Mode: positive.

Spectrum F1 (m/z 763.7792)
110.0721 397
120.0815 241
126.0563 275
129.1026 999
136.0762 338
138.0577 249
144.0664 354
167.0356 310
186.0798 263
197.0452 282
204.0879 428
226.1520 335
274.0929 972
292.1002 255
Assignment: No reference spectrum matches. No formula scored well. Small ions: 136.0762 C8H10NO+, 129.1026 C6H13N2O+, 120.0815 C8H10N+. Commonly read as 136.0762 (tyrosine immonium), 120.0815 (phenylalanine immonium), though other structures fit. tR 124 s.

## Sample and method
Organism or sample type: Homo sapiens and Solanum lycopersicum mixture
Mass spectrometer: maXis
Preparation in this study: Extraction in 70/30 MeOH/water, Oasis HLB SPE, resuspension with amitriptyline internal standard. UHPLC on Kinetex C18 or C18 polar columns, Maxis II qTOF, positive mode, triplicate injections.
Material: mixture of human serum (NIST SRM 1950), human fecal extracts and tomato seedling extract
Extract: 70/30 methanol/water, SPE Oasis HLB
Serum percent: 100
Dataset: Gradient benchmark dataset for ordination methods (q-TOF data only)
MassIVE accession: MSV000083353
